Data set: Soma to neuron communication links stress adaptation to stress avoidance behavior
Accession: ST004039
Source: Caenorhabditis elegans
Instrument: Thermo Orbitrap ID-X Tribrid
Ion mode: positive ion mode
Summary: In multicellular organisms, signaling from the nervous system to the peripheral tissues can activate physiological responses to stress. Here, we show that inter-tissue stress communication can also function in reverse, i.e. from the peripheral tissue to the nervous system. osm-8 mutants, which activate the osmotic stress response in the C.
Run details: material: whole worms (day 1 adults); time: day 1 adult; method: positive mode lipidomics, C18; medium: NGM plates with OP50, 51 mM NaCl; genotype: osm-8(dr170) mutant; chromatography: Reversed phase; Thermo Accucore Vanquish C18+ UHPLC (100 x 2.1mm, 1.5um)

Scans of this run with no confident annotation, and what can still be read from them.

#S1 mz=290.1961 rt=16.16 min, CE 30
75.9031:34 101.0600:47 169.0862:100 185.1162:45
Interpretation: Tentative composition C14H28NO5+. A better scan would help confirm this. The spectrum may be mixed.

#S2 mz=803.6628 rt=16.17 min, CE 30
86.0962:3 184.0733:100[C5H15NO4P+] 185.0764:2
Interpretation: Tentative composition C45H92N2O7P+.

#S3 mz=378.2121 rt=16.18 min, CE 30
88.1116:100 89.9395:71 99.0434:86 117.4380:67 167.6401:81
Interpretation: The ion is C17H32NO8+. A better scan would help confirm this. Much of the strong signal is not assigned to this ion.

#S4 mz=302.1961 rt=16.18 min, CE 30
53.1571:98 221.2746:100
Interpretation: Tentative composition C15H28NO5+. A better scan would help confirm this. Much of the strong signal is not assigned to this ion.

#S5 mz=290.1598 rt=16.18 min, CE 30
78.5778:23 106.2456:22 154.6843:28 169.0864:100[C9H13O3+ (C4H11NO3 lost)] 205.9876:30 227.1277:29[C12H19O4+ (CH5NO2 lost)]
Interpretation: The ion is C13H24NO6+.
Structure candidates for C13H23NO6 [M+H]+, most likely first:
- diethyl 2-[(2S)-4-methyl-1-nitropentan-2-yl]propanedioate, CCOC(=O)C(C(=O)OCC)C(CC(C)C)C[N+](=O)[O-], p=0.25
- not listed, p=0.75

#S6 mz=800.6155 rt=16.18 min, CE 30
114.7500:14 184.0735:100[C5H15NO4P+] 260.5316:12 631.5674:55[C44H73NO+•]
Interpretation: C45H87NO8P+; most likely C45H86NO8P as [M+H]+. No structure assigned. Likely class: Glycerophospholipids.

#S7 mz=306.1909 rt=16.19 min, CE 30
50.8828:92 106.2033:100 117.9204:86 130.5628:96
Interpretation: Tentative composition C14H28NO6+. This ion alone may not settle the call. Much of the strong signal is not assigned to this ion.

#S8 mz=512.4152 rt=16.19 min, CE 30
59.0603:34 88.1122:29 89.0595:74[C4H9O2+] 133.0857:100[C6H13O3+] 177.1130:25 179.8014:22 256.2637:54[C16H34NO+] 283.2619:21 290.9354:20 346.9820:21 477.0997:23
Interpretation: The ion is C26H58NO8+. A better scan would help confirm this. The spectrum may be mixed.

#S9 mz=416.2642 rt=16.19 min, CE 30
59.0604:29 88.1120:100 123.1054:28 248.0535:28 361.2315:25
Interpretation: By mass alone: 88.1120 C5H14N+, 59.0604 C2H7N2+. The spectrum may be mixed.

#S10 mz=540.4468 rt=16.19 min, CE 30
88.1119:34 88.9396:25 89.0596:65 113.0878:21 133.0862:100 225.2065:23 327.2009:37[C14H31O8+] 484.3863:27
Interpretation: Tentative composition C28H62NO8+.

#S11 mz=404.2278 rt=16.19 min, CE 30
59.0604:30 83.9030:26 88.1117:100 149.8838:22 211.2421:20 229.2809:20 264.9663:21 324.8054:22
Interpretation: By mass alone: 88.1117 C5H14N+, 59.0604 C2H7N2+. The spectrum may be mixed.

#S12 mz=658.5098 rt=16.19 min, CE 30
89.0595:100[C4H9O2+] 96.0968:19 124.0823:18 133.0863:79[C6H13O3+] 224.1756:19 485.2387:21 518.6913:17 540.0304:18
Interpretation: Tentative composition C33H72NO11+.
Structure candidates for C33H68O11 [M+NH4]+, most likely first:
- C13-Alcohol-10-ethoxylate, CCCCCCCCCCCCCOCCOCCOCCOCCOCCOCCOCCOCCOCCOCCO, p=0.16
- not listed, p=0.84

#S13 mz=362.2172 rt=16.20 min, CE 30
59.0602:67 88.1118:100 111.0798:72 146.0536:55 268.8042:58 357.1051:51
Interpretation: Tentative composition C17H32NO7+. A better scan would help confirm this. Much of the strong signal is not assigned to this ion.

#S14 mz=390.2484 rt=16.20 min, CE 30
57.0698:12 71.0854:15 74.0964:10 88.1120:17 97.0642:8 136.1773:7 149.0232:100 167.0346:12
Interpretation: By mass alone: 97.0642 C6H9O+, 88.1120 C5H14N+, 74.0964 C4H12N+, 71.0854 C5H11+, 57.0698 C4H9+.

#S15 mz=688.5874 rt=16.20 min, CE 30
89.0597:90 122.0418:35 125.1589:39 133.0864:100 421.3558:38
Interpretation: The ion is C43H78NO5+. A better scan would help confirm this.

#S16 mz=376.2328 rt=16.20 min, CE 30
88.1121:100[C5H14N+] 101.0593:29[C5H9O2+] 118.1253:25 147.1592:31 165.8125:23
Interpretation: Tentative composition C18H34NO7+. A better scan would help confirm this.

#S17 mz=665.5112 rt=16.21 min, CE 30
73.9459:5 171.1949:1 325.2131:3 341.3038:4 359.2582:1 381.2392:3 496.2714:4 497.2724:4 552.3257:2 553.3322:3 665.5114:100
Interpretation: The ion is C41H70NaO5+.

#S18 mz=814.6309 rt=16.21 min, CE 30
89.9671:3 184.0731:100[C5H15NO4P+] 302.1118:3 475.6263:3
Interpretation: C46H89NO8P+; most likely C46H88NO8P as [M+H]+. No structure assigned.

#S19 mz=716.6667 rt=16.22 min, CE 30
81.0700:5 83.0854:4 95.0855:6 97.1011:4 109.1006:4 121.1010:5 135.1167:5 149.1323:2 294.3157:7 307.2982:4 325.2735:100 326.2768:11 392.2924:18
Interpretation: By mass alone: 95.0855 C7H11+, 81.0700 C6H9+. Candidate ion formulas, none certain: C45H86N3O3+ (79% of fragment height). The spectrum may be mixed.

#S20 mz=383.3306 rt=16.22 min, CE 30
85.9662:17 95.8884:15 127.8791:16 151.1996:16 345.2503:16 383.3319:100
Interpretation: Tentative composition C27H43O+. A better scan would help confirm this. The spectrum may be mixed.

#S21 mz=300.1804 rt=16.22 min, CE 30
56.3898:50 81.8046:46 88.1120:100[C5H14N+]
Interpretation: Tentative composition C15H26NO5+. A better scan would help confirm this.

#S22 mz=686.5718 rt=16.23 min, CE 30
113.0597:100[C6H9O2+] 115.0747:45[C6H11O2+] 173.0812:47[C8H13O4+] 186.9895:40 448.8577:45
Interpretation: Tentative composition C43H76NO5+.

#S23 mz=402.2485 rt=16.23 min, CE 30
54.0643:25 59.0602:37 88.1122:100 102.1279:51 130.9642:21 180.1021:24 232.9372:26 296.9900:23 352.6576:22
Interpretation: By mass alone: 102.1279 C6H16N+, 88.1122 C5H14N+, 59.0602 C2H7N2+. The spectrum may be mixed.

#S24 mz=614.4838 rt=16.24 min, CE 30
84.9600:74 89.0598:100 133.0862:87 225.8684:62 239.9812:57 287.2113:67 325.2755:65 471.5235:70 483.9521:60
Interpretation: Tentative composition C31H68NO10+. Much of the strong signal is not assigned to this ion.

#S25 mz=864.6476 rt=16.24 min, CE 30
184.0733:100[C5H15NO4P+] 199.0237:5 218.0351:5
Interpretation: C50H91NO8P+; most likely C50H90NO8P as [M+H]+. No structure assigned.

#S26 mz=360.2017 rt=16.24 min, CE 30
88.1121:100[C5H14N+] 160.0688:38 282.3873:38
Interpretation: Tentative composition C17H30NO7+. This ion alone may not settle the call. The spectrum may be mixed.

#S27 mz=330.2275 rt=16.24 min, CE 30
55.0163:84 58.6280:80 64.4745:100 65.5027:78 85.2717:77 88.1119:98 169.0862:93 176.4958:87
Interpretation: Tentative composition C17H32NO5+. Much of the strong signal is not assigned to this ion. The spectrum may be mixed.

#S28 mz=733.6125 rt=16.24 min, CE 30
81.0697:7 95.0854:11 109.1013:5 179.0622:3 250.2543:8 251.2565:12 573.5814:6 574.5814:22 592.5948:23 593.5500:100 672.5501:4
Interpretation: Tentative composition C41H84N2O6P+. What was isolated is the M+2 isotope of that ion.

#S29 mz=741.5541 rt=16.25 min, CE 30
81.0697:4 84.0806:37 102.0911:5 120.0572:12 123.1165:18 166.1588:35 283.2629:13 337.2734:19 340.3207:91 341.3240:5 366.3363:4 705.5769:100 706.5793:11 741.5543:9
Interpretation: Neutral losses: HCl to 705.5769. By mass alone: 166.1588 C11H20N+, 123.1165 C9H15+, 84.0806 C5H10N+. Commonly read as 84.0806 (lysine or pipecolate immonium), though other structures fit.
